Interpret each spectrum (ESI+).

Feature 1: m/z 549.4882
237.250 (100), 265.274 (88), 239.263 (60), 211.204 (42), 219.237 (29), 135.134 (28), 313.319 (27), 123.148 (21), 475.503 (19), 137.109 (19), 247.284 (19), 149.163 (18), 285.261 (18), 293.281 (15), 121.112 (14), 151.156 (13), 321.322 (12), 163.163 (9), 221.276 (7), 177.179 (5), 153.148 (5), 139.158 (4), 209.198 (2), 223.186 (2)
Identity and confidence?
Composition C35H65O4+; not identified further. This scan alone may not settle the call. Observed at 27.7 min.

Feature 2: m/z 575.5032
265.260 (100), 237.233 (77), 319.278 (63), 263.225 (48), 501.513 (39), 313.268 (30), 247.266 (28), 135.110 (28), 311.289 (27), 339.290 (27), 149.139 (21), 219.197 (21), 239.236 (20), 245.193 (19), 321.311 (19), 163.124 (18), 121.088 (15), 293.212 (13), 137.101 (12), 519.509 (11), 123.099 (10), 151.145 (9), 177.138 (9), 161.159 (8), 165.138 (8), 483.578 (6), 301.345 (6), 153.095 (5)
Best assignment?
Composition C37H67O4+; not identified further. This scan alone may not settle the call. Observed at 27.7 min.

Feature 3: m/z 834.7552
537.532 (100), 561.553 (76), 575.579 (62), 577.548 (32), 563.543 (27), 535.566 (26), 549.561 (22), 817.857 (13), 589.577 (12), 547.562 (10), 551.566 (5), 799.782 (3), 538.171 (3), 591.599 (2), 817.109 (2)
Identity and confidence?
Tentative composition C52H100NO6+. Observed at 27.6 min.

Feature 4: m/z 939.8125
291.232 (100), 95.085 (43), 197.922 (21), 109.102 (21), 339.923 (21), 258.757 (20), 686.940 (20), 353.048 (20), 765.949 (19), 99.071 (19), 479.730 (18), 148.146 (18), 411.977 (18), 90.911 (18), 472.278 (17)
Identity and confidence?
Tentative composition C59H107N2O6+. This ion alone may not settle the call. Observed at 27.6 min.

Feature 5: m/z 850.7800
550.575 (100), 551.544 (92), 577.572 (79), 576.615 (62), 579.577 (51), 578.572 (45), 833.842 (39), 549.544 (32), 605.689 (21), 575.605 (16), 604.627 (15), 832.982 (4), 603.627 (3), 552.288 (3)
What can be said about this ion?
Tentative composition C53H102NO6+. The selected precursor is its M+2 isotope peak. Observed at 27.7 min.

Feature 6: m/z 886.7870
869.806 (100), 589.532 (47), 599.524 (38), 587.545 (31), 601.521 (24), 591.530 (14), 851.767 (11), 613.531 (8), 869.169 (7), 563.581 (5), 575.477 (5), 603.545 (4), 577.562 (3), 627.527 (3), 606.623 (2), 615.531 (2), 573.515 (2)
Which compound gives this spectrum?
Tentative composition C56H104NO6+. Observed at 27.6 min.

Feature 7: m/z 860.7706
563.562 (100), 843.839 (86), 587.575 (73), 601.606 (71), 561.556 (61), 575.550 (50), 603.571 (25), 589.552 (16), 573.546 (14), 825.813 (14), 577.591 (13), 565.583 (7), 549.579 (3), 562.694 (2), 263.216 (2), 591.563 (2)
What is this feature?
Tentative composition C54H102NO6+. Observed at 27.6 min.

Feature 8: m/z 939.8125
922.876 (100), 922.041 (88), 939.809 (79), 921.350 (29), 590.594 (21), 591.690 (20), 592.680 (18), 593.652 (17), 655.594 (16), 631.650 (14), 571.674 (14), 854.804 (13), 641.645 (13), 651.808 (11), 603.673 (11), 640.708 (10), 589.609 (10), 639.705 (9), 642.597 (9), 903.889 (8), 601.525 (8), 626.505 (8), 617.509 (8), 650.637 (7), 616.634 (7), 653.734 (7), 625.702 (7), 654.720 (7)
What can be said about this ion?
Tentative composition C59H107N2O6+. This ion alone may not settle the call. Observed at 27.6 min.

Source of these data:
Acquired on: LTQ Velos ETD
Run type: pooled QC
Method: LC-MS/MS lipidomics positive mode
Dataset: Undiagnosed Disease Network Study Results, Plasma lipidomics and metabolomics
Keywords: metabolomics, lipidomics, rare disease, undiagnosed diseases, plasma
